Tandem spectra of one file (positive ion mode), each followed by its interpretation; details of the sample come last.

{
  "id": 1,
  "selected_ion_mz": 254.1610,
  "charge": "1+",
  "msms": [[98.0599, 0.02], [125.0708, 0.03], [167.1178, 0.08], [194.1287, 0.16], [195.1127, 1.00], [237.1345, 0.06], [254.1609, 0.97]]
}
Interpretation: [M+H]+ of C11H19N5O2; a weak lead is Verpacamide A, NC(N)=NCCCC1NC(=O)C2CCCN2C1=O or something close to it. Class: Carboxylic acids and derivatives. (p = 0.60). RT = 30 s.
Ranked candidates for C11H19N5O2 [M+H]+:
Verpacamide A, NC(N)=NCCCC1NC(=O)C2CCCN2C1=O, p=60%
something else, p=40%
Assigned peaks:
254.1609 = precursor
237.1345 = C11H17N4O2+ loss of NH3
195.1127 = C10H15N2O2+ loss of CH5N3
194.1287 = C10H16N3O+ loss of CH4N2O
167.1178 = C9H15N2O+ loss of C2H5N3O

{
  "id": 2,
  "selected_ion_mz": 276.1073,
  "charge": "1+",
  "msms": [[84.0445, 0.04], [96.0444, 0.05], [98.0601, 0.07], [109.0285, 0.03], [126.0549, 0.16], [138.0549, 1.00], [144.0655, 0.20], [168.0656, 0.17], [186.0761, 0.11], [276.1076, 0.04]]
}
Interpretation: [M+H-H2O]+ of C11H19NO8, probably N-Acetylmuramic Acid, CC(=O)NC1C(O)OC(CO)C(O)C1OC(C)C(=O)O. (p = 0.77). RT = 32 s.
Ranked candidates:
N-Acetylmuramic Acid, CC(=O)NC1C(O)OC(CO)C(O)C1OC(C)C(=O)O as [M+H-H2O]+, p=77%
CC(O)=NC1C2OCC(O2)C(O)C1OC(C)C(=O)O as [M+H]+, p=13%
something else, p=10%
Assigned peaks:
276.1076 = precursor
186.0761 = C8H12NO4+ loss of C3H6O3
168.0656 = C8H10NO3+ loss of C3H8O4
144.0655 = C6H10NO3+ loss of C5H8O4
138.0549 = C7H8NO2+ loss of C4H10O5
126.0549 = C6H8NO2+ loss of C5H10O5
98.0601 = C5H8NO+ loss of C6H10O6
96.0444 = C5H6NO+ loss of C6H12O6
84.0445 = C4H6NO+ loss of C7H12O6

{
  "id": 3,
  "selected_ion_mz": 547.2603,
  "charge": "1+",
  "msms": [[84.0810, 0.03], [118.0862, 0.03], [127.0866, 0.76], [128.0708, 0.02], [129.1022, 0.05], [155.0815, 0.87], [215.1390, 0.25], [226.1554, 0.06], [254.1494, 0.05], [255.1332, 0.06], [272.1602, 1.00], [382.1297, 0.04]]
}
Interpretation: Ion formula probably C23H39N4O11+. (p = 0.61). RT = 34 s.
Ranked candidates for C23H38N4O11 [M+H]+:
CC(C)C(N)C(=O)NCC(=O)N1CCCC1C(=O)NC(C(=O)OC1OC(C(=O)O)C(O)C(O)C1O)C(C)C (in silico), p=11%
something else, p=89%
Assigned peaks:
272.1602 = C12H22N3O4+
255.1332 = C12H19N2O4+
254.1494 = C12H20N3O3+
226.1554 = C11H20N3O2+
215.1390 = C10H19N2O3+
155.0815 = C7H11N2O2+
129.1022 = C6H13N2O+
127.0866 = C6H11N2O+

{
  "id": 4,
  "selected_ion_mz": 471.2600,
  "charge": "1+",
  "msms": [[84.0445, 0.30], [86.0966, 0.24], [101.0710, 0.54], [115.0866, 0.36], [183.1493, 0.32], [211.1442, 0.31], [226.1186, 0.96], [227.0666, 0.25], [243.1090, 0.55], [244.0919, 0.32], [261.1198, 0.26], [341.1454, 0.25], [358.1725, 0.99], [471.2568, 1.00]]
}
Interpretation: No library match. No confident formula. Fragments with one fitting formula: 115.0866 C5H11N2O+, 101.0710 C4H9N2O+, 86.0966 C5H12N+, 84.0445 C4H6NO+. Often a marker: 86.0966 (leucine or isoleucine immonium), 84.0445 (glutamate or glutamine fragment); isomers are possible. RT = 37 s

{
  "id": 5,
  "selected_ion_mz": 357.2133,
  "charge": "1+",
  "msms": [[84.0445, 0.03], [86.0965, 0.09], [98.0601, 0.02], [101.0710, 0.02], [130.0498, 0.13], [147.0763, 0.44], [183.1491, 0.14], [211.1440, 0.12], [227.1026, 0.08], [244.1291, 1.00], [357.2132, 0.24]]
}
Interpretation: [M+H]+ of C16H28N4O5; a weak lead is Ile-Pro-Gln, CCC(C)C(N)C(=O)N1CCCC1C(=O)NC(CCC(N)=O)C(=O)O or something close to it. (p = 0.53). RT = 40 s.
Ranked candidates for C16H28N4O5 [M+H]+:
Ile-Pro-Gln, CCC(C)C(N)C(=O)N1CCCC1C(=O)NC(CCC(N)=O)C(=O)O, p=38%
Leu-Pro-Gln, CC(C)CC(N)C(=O)N1CCCC1C(=O)NC(CCC(N)=O)C(=O)O, p=20%
something else, p=42%
Assigned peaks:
357.2132 = precursor
244.1291 = C10H18N3O4+ loss of C6H11NO
227.1026 = C10H15N2O4+ loss of C6H14N2O
211.1440 = C11H19N2O2+ loss of C5H10N2O3
183.1491 = C10H19N2O+ loss of C6H10N2O4
147.0763 = C5H11N2O3+
130.0498 = C5H8NO3+
86.0965 = C5H12N+

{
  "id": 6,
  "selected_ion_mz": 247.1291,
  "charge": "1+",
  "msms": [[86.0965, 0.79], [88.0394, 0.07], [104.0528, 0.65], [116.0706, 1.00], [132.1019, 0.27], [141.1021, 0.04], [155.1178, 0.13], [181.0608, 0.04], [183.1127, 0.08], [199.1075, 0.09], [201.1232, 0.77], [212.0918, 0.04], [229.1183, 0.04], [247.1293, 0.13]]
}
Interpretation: [M+H]+ of C10H18N2O5; a weak lead is aspartylleucine, CC(C)CC(NC(=O)C(N)CC(=O)O)C(=O)O or something close to it. Class: Carboxylic acids and derivatives. This scan alone may not settle the call. (p = 0.56). RT = 42 s.
Ranked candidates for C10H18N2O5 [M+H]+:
aspartylleucine, CC(C)CC(NC(=O)C(N)CC(=O)O)C(=O)O, p=56%
Asp-Ile, CCC(C)C(NC(=O)C(N)CC(=O)O)C(=O)O, p=7%
something else, p=37%
Assigned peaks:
247.1293 = precursor
201.1232 = C9H17N2O3+ loss of CH2O2
199.1075 = C9H15N2O3+ loss of CH4O2
183.1127 = C9H15N2O2+ loss of CH2O2 + H2O
155.1178 = C8H15N2O+ loss of C2H4O4
141.1021 = C7H13N2O+ loss of C3H6O4
132.1019 = C6H14NO2+ loss of C4H5NO3
116.0706 = C5H10NO2+ loss of C5H9NO3
88.0394 = C3H6NO2+ loss of C7H13NO3
86.0965 = C5H12N+ loss of C5H7NO5

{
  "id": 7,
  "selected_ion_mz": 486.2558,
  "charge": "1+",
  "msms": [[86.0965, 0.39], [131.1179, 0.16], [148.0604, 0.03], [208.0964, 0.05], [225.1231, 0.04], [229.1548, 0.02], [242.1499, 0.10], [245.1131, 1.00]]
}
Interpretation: Ion formula probably C21H36N5O8+. (p = 0.82). RT = 43 s.
Assigned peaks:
245.1131 = C10H17N2O5+
242.1499 = C11H20N3O3+
225.1231 = C11H17N2O3+
208.0964 = C11H14NO3+
131.1179 = C6H15N2O+
86.0965 = C5H12N+

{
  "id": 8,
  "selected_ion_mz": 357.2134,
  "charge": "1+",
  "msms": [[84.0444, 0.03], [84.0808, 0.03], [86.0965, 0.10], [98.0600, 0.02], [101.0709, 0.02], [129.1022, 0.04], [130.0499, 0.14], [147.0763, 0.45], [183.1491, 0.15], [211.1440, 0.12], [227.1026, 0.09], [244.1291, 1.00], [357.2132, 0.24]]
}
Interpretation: [M+H]+ of C16H28N4O5; a weak lead is Ile-Pro-Gln, CCC(C)C(N)C(=O)N1CCCC1C(=O)NC(CCC(N)=O)C(=O)O or something close to it. (p = 0.53). RT = 46 s.
Ranked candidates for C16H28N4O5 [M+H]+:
Ile-Pro-Gln, CCC(C)C(N)C(=O)N1CCCC1C(=O)NC(CCC(N)=O)C(=O)O, p=38%
Leu-Pro-Gln, CC(C)CC(N)C(=O)N1CCCC1C(=O)NC(CCC(N)=O)C(=O)O, p=20%
something else, p=42%
Assigned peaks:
357.2132 = precursor
244.1291 = C10H18N3O4+ loss of C6H11NO
227.1026 = C10H15N2O4+ loss of C6H14N2O
211.1440 = C11H19N2O2+ loss of C5H10N2O3
183.1491 = C10H19N2O+ loss of C6H10N2O4
147.0763 = C5H11N2O3+
130.0499 = C5H8NO3+
129.1022 = C6H13N2O+
86.0965 = C5H12N+

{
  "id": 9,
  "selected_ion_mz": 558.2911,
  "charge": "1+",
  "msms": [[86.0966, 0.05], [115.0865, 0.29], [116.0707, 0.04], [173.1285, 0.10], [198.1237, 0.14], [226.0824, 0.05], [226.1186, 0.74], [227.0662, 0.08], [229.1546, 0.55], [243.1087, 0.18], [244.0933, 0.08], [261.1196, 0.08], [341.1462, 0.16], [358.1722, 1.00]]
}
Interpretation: C23H40N7O9+; most likely C23H39N7O9 as [M+H]+. No structure assigned. Class: Polypeptides. This scan alone may not settle the call. (p = 0.88). RT = 47 s.
Ranked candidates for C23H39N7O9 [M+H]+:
CC(C)CC(NC(=O)C(N)CO)C(=O)N1CCCC1C(=O)NC(CCC(N)=O)C(=O)NC(CC(N)=O)C(=O)O, p=13%
CCC(C)C(NC(=O)C(N)CO)C(=O)N1CCCC1C(=O)NC(CCC(N)=O)C(=O)NC(CC(N)=O)C(=O)O (in silico), p=7%
something else, p=80%
Assigned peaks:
358.1722 = C14H24N5O6+
341.1462 = C14H21N4O6+
261.1196 = C9H17N4O5+
243.1087 = C9H15N4O4+
229.1546 = C11H21N2O3+
227.0662 = C9H11N2O5+
226.1186 = C10H16N3O3+
226.0824 = C9H12N3O4+
198.1237 = C9H16N3O2+
173.1285 = C8H17N2O2+
116.0707 = C5H10NO2+
115.0865 = C5H11N2O+
86.0966 = C5H12N+

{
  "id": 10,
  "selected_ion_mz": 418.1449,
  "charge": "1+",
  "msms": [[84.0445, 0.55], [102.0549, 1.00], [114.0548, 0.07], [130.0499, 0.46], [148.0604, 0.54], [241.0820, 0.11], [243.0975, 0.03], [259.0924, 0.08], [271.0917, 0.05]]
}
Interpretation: C16H24N3O10+; most likely C16H23N3O10 as [M+H]+. No structure assigned. (p = 0.80). RT = 47 s.
Assigned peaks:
271.0917 = C11H15N2O6+ loss of C5H9NO4
259.0924 = C10H15N2O6+ loss of C6H9NO4
241.0820 = C10H13N2O5+ loss of C6H11NO5
148.0604 = C5H10NO4+
130.0499 = C5H8NO3+
114.0548 = C5H8NO2+
102.0549 = C4H8NO2+
84.0445 = C4H6NO+

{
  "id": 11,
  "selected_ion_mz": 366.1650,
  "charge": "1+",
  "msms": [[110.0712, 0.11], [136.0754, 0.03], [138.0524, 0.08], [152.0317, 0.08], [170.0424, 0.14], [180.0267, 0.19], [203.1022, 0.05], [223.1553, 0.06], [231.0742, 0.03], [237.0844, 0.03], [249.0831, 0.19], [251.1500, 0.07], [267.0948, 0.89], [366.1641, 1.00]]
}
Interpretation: C15H25N3NaO6+; most likely C15H25N3O6 as [M+Na]+. No structure assigned. (p = 0.87). RT = 48 s.
Ranked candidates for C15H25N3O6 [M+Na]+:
Pro-Glu-Val, CC(C)C(NC(=O)C(CCC(=O)O)NC(=O)C1CCCN1)C(=O)O, p=49%
something else, p=51%
Assigned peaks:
366.1641 = precursor
267.0948 = C10H16N2NaO5+ loss of C5H9NO
251.1500 = C11H23O6+ loss of C4H2N3Na
203.1022 = C8H15N2O4+ loss of C7H10NNaO2
180.0267 = C6H7NNaO4+ loss of C9H18N2O2
170.0424 = C5H9NNaO4+ loss of C10H16N2O2
152.0317 = C5H7NNaO3+
138.0524 = C5H9NNaO2+
110.0712 = C5H8N3+

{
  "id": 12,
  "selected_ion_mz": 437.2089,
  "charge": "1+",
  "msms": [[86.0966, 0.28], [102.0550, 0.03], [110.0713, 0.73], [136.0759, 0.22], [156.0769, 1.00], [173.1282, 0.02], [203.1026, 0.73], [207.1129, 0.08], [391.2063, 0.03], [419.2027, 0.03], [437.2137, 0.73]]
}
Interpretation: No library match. No confident formula. Fragments with one fitting formula: 156.0769 C6H10N3O2+, 136.0759 C8H10NO+, 110.0713 C5H8N3+, 86.0966 C5H12N+. Often a marker: 136.0759 (tyrosine immonium), 110.0713 (histidine immonium), 86.0966 (leucine or isoleucine immonium); isomers are possible. RT = 49 s

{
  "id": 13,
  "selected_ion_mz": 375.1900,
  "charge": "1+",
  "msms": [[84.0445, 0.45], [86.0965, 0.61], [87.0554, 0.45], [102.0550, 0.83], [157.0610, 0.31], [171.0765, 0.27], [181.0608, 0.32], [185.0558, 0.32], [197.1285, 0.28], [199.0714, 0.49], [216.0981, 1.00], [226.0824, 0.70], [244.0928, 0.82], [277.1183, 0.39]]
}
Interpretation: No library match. No confident formula. Fragments with one fitting formula: 171.0765 C7H11N2O3+, 157.0610 C6H9N2O3+, 102.0550 C4H8NO2+, 87.0554 C3H7N2O+, 86.0965 C5H12N+, 84.0445 C4H6NO+. Often a marker: 86.0965 (leucine or isoleucine immonium), 84.0445 (glutamate or glutamine fragment); isomers are possible. RT = 51 s

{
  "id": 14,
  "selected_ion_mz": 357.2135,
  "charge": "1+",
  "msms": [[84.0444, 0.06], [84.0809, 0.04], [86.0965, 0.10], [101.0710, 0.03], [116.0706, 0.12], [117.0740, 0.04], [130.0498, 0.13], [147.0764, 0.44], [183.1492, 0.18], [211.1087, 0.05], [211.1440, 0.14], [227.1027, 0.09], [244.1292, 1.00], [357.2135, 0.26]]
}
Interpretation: [M+H]+ of C16H28N4O5; a weak lead is Ile-Pro-Gln, CCC(C)C(N)C(=O)N1CCCC1C(=O)NC(CCC(N)=O)C(=O)O or something close to it. (p = 0.50). RT = 52 s.
Ranked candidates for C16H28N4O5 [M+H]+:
Ile-Pro-Gln, CCC(C)C(N)C(=O)N1CCCC1C(=O)NC(CCC(N)=O)C(=O)O, p=12%
Leu-Pro-Gln, CC(C)CC(N)C(=O)N1CCCC1C(=O)NC(CCC(N)=O)C(=O)O, p=12%
something else, p=76%
Assigned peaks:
357.2135 = precursor
244.1292 = C10H18N3O4+ loss of C6H11NO
227.1027 = C10H15N2O4+ loss of C6H14N2O
211.1440 = C11H19N2O2+ loss of C5H10N2O3
183.1492 = C10H19N2O+ loss of C6H10N2O4
147.0764 = C5H11N2O3+
130.0498 = C5H8NO3+
116.0706 = C5H10NO2+
86.0965 = C5H12N+
84.0809 = C5H10N+
84.0444 = C4H6NO+

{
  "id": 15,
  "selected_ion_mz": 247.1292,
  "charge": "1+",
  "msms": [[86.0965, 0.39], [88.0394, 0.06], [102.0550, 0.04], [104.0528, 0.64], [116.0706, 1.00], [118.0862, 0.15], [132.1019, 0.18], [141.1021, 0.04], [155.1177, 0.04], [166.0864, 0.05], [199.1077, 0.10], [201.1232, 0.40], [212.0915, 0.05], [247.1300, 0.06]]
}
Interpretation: [M+H]+ of C10H18N2O5; a weak lead is Asp-Ile, CCC(C)C(NC(=O)C(N)CC(=O)O)C(=O)O or something close to it. Class: Carboxylic acids and derivatives. (p = 0.61). RT = 53 s.
Ranked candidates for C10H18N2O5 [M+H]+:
Asp-Ile, CCC(C)C(NC(=O)C(N)CC(=O)O)C(=O)O, p=61%
aspartylleucine, CC(C)CC(NC(=O)C(N)CC(=O)O)C(=O)O, p=11%
something else, p=28%
Assigned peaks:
247.1300 = precursor
212.0915 = C10H14NO4+ loss of H2O + NH3
201.1232 = C9H17N2O3+ loss of CH2O2
199.1077 = C9H15N2O3+ loss of CH4O2
166.0864 = C9H12NO2+ loss of CH7NO3
155.1177 = C8H15N2O+ loss of C2H4O4
132.1019 = C6H14NO2+ loss of C4H5NO3
118.0862 = C5H12NO2+ loss of C5H7NO3
116.0706 = C5H10NO2+ loss of C5H9NO3
88.0394 = C3H6NO2+ loss of C7H13NO3
86.0965 = C5H12N+ loss of C5H7NO5

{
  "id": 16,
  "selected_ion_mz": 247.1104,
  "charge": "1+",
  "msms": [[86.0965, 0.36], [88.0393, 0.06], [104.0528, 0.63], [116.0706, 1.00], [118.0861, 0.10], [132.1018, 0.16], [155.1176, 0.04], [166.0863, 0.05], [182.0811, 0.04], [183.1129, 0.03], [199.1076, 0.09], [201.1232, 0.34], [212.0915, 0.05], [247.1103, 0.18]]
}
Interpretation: [M+H]+ of C10H18N2O3S; probably Methionylproline, CSCCC(N)C(=O)N1CCCC1C(=O)O or a near isomer. Class: Carboxylic acids and derivatives. (p = 0.70). RT = 53 s.
Ranked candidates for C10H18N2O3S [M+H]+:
Methionylproline, CSCCC(N)C(=O)N1CCCC1C(=O)O, p=70%
something else, p=30%
Assigned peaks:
247.1103 = precursor
201.1232 = C9H17N2O3+ loss of CH2S
199.1076 = C9H15N2O3+ loss of CH4S
166.0863 = C9H12NO2+ loss of CH7NOS
132.1018 = C6H14NO2+ loss of C4H5NOS
118.0861 = C5H12NO2+ loss of C5H7NOS
116.0706 = C5H10NO2+ loss of C5H9NOS
104.0528 = C4H10NS+ loss of C6H9NO3
88.0393 = C3H6NO2+ loss of C7H13NOS
86.0965 = C5H12N+ loss of C5H7NO3S

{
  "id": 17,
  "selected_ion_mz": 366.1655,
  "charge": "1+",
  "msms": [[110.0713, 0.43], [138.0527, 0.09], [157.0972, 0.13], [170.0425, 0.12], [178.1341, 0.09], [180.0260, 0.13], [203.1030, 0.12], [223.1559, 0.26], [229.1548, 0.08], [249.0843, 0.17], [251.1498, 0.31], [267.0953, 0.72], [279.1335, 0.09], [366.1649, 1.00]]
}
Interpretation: C15H25N3NaO6+; most likely C15H25N3O6 as [M+Na]+. No structure assigned. (p = 0.86). RT = 54 s.
Ranked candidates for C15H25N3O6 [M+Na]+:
Pro-Glu-Val, CC(C)C(NC(=O)C(CCC(=O)O)NC(=O)C1CCCN1)C(=O)O, p=49%
something else, p=51%
Assigned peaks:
366.1649 = precursor
279.1335 = C14H19N2O4+ loss of CH6NNaO2
267.0953 = C10H16N2NaO5+ loss of C5H9NO
251.1498 = C11H23O6+ loss of C4H2N3Na
249.0843 = C10H14N2NaO4+ loss of C5H11NO2
229.1548 = C11H21N2O3+ loss of C4H4NNaO3
223.1559 = C13H21NO2+•
203.1030 = C8H15N2O4+ loss of C7H10NNaO2
178.1341 = C10H16N3+ loss of C5H9NaO6
170.0425 = C5H9NNaO4+ loss of C10H16N2O2
157.0972 = C7H13N2O2+
138.0527 = C5H9NNaO2+
110.0713 = C5H8N3+

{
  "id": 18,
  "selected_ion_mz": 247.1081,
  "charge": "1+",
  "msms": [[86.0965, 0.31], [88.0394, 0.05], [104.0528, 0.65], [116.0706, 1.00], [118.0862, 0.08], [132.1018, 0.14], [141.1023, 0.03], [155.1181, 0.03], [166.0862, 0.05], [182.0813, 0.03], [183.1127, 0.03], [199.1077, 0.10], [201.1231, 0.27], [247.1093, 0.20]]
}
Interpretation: Ion formula probably C13H15N2O3+. This spectrum alone may not be enough to confirm it. RT = 54 s

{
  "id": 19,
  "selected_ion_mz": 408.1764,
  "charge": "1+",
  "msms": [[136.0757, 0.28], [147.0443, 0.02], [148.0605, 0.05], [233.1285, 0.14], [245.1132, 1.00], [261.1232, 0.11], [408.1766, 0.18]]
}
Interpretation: [M+H]+ of C19H25N3O7; probably Tyr-Pro-Glu, NC(Cc1ccc(O)cc1)C(=O)N1CCCC1C(=O)NC(CCC(=O)O)C(=O)O or a near isomer. Class: Polypeptides. (p = 0.77). RT = 60 s.
Ranked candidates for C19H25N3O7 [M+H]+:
Tyr-Pro-Glu, NC(Cc1ccc(O)cc1)C(=O)N1CCCC1C(=O)NC(CCC(=O)O)C(=O)O, p=77%
something else, p=23%
Assigned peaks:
408.1766 = precursor
261.1232 = C14H17N2O3+ loss of C5H9NO4
245.1132 = C10H17N2O5+ loss of C9H9NO2
233.1285 = C13H17N2O2+ loss of C6H9NO5
148.0605 = C5H10NO4+
136.0757 = C8H10NO+

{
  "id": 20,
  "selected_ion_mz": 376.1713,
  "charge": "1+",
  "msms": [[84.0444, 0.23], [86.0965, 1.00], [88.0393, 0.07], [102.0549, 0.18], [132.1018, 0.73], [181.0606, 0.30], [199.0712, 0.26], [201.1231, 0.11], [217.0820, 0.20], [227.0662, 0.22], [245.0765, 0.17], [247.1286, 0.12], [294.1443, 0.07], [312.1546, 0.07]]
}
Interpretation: [M+H]+ of C15H25N3O8; a weak lead is Glu-Asp-Ile, CCC(C)C(NC(=O)C(CC(=O)O)NC(=O)C(N)CCC(=O)O)C(=O)O or something close to it. Class: Polypeptides. (p = 0.52). RT = 63 s.
Ranked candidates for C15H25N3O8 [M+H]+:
Glu-Asp-Ile, CCC(C)C(NC(=O)C(CC(=O)O)NC(=O)C(N)CCC(=O)O)C(=O)O, p=28%
Glu-Asp-Leu, CC(C)CC(NC(=O)C(CC(=O)O)NC(=O)C(N)CCC(=O)O)C(=O)O, p=5%
something else, p=67%
Assigned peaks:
312.1546 = C14H22N3O5+ loss of CH2O2 + H2O
294.1443 = C14H20N3O4+ loss of CH6O4
247.1286 = C10H19N2O5+ loss of C5H7NO3
245.0765 = C9H13N2O6+ loss of C6H13NO2
227.0662 = C9H11N2O5+ loss of C6H15NO3
217.0820 = C8H13N2O5+ loss of C7H13NO3
201.1231 = C9H17N2O3+ loss of C6H9NO5
199.0712 = C8H11N2O4+ loss of C7H15NO4
181.0606 = C8H9N2O3+ loss of C7H17NO5
132.1018 = C6H14NO2+
102.0549 = C4H8NO2+
88.0393 = C3H6NO2+
86.0965 = C5H12N+
84.0444 = C4H6NO+

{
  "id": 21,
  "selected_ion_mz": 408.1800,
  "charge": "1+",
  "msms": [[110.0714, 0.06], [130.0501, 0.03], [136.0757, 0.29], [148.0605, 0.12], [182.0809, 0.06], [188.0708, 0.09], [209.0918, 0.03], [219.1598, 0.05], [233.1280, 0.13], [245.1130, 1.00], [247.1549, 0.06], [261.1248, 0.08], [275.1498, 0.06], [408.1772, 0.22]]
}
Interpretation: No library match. Ranked ion formulas (unconfirmed): C16H30N3O7S+ (92% of fragment height). Fragments with one fitting formula: 148.0605 C5H10NO4+, 136.0757 C8H10NO+, 110.0714 C5H8N3+. Often a marker: 136.0757 (tyrosine immonium); isomers are possible. RT = 66 s

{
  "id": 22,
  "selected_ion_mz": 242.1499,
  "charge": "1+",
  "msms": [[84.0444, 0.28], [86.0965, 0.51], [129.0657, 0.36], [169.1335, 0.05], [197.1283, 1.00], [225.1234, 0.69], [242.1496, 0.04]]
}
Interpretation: [M+H]+ of C11H19N3O3; a weak lead is CC(C)CC1NC(=O)C(CCC(N)=O)NC1=O or something close to it. Class: Carboxylic acids and derivatives. (p = 0.64). RT = 69 s.
Ranked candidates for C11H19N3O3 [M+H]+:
CC(C)CC1NC(=O)C(CCC(N)=O)NC1=O, p=64%
3-(5-butan-2-yl-3,6-dioxopiperazin-2-yl)propanamide, CCC(C)C1NC(=O)C(CCC(N)=O)NC1=O (in silico), p=3%
something else, p=33%
Assigned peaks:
242.1496 = precursor
225.1234 = C11H17N2O3+ loss of NH3
197.1283 = C10H17N2O2+ loss of CH3NO
169.1335 = C9H17N2O+ loss of C2H3NO2
129.0657 = C5H9N2O2+ loss of C6H11NO
86.0965 = C5H12N+ loss of C6H8N2O3
84.0444 = C4H6NO+ loss of C7H14N2O2

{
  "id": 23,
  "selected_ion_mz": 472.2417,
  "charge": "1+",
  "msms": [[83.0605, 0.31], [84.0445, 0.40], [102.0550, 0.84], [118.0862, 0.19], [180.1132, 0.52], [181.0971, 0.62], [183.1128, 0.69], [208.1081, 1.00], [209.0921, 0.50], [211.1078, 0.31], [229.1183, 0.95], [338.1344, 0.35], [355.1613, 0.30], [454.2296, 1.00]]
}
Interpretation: C20H34N5O8+; most likely C20H33N5O8 as [M+H]+. No structure assigned. (p = 0.72). RT = 72 s.
Ranked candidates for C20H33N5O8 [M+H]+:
CC(C)C(NC(=O)C(CCC(=O)O)NC(=O)C1CCCN1C(=O)C(N)CCC(N)=O)C(=O)O (in silico), p=13%
CC(C)C(NC(=O)C(CCC(=O)O)NC(=O)C(CCC(N)=O)NC(=O)C1CCCN1)C(=O)O (in silico), p=3%
something else, p=84%
Assigned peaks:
454.2296 = C20H32N5O7+ loss of H2O
355.1613 = C15H23N4O6+ loss of C5H11NO2
338.1344 = C15H20N3O6+ loss of C5H14N2O2
229.1183 = C10H17N2O4+
211.1078 = C10H15N2O3+
209.0921 = C10H13N2O3+
208.1081 = C10H14N3O2+
183.1128 = C9H15N2O2+
181.0971 = C9H13N2O2+
180.1132 = C9H14N3O+
118.0862 = C5H12NO2+
102.0550 = C4H8NO2+
84.0445 = C4H6NO+
83.0605 = C4H7N2+

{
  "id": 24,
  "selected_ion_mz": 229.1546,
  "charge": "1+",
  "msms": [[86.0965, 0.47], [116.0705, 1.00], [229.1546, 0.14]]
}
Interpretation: [M+H]+ of C11H20N2O3; a weak lead is H-Ile-Pro-OH, CCC(C)C(N)C(=O)N1CCCC1C(=O)O or something close to it. Class: Carboxylic acids and derivatives. (p = 0.67). RT = 74 s.
Ranked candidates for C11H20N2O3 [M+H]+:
H-Ile-Pro-OH, CCC(C)C(N)C(=O)N1CCCC1C(=O)O, p=47%
Leucylproline, CC(C)CC(N)C(=O)N1CCCC1C(=O)O, p=22%
something else, p=31%
Assigned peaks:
229.1546 = precursor
116.0705 = C5H10NO2+ loss of C6H11NO
86.0965 = C5H12N+ loss of C6H9NO3

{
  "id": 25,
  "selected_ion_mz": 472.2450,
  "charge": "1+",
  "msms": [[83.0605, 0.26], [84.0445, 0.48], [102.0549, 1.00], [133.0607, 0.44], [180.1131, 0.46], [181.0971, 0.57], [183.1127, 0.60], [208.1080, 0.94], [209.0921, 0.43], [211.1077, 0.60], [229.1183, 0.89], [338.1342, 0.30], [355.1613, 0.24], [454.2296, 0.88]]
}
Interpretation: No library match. Ranked ion formulas (unconfirmed): C25H34N3O6+ (86% of fragment height). Under C25H34N3O6+: fragments: 338.1342 C15H20N3O6+, 229.1183 C10H17N2O4+, 211.1077 C10H15N2O3+, 209.0921 C10H13N2O3+, 208.1080 C10H14N3O2+, 183.1127 C9H15N2O2+, 181.0971 C9H13N2O2+, 180.1131 C9H14N3O+, 133.0607 C4H9N2O3+, 102.0549 C4H8NO2+, 84.0445 C4H6NO+, 83.0605 C4H7N2+. RT = 74 s

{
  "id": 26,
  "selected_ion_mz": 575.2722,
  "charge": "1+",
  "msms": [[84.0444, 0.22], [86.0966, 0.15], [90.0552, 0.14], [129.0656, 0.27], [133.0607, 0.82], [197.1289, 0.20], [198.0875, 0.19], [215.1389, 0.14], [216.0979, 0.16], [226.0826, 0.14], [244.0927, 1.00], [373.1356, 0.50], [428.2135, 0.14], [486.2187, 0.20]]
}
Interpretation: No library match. No confident formula. Fragments with one fitting formula: 129.0656 C5H9N2O2+, 90.0552 C3H8NO2+, 86.0966 C5H12N+, 84.0444 C4H6NO+. Often a marker: 84.0444 (glutamate or glutamine fragment); isomers are possible. RT = 76 s

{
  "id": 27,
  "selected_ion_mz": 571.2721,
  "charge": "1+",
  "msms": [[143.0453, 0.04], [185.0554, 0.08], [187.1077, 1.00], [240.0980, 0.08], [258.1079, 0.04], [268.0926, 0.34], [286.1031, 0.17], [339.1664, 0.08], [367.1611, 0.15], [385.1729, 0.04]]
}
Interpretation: C24H39N6O10+; most likely C24H38N6O10 as [M+H]+. No structure assigned. (p = 0.83). RT = 76 s.
Assigned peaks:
286.1031 = C11H16N3O6+
268.0926 = C11H14N3O5+
258.1079 = C10H16N3O5+
240.0980 = C10H14N3O4+
187.1077 = C8H15N2O3+
185.0554 = C7H9N2O4+

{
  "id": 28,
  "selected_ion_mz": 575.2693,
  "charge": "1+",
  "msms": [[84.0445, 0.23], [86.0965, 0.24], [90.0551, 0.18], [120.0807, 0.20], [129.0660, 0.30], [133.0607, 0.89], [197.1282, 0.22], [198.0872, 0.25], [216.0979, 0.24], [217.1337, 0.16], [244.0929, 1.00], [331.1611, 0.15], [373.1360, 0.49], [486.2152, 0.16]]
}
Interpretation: C23H39N6O11+; most likely C23H38N6O11 as [M+H]+. No structure assigned. This scan alone may not settle the call. (p = 0.79). RT = 77 s.
Assigned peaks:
373.1360 = C14H21N4O8+
244.0929 = C9H14N3O5+
217.1337 = C13H17N2O+
216.0979 = C8H14N3O4+
198.0872 = C8H12N3O3+
197.1282 = C10H17N2O2+
133.0607 = C4H9N2O3+
129.0660 = C5H9N2O2+
120.0807 = C8H10N+
90.0551 = C3H8NO2+
86.0965 = C5H12N+
84.0445 = C4H6NO+

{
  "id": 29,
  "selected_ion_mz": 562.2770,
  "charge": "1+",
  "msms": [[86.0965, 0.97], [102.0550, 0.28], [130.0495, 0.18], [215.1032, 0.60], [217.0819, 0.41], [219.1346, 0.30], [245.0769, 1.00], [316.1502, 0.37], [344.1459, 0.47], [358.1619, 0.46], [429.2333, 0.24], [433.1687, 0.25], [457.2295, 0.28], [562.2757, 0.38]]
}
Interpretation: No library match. Ranked ion formulas (unconfirmed): C28H40N3O9+ (91% of fragment height). Fragments with one fitting formula: 130.0495 C5H8NO3+, 102.0550 C4H8NO2+, 86.0965 C5H12N+. Often a marker: 86.0965 (leucine or isoleucine immonium); isomers are possible. RT = 78 s

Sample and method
Listed for the study as a whole: Pseudomonas, Bacillus
Instrument: Q Exactive
Preparation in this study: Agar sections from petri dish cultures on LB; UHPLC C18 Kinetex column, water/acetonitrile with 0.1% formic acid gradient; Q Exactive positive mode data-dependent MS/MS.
Medium: LB agar
Time: 96 h
Project: Pseud Bac timecourse 2
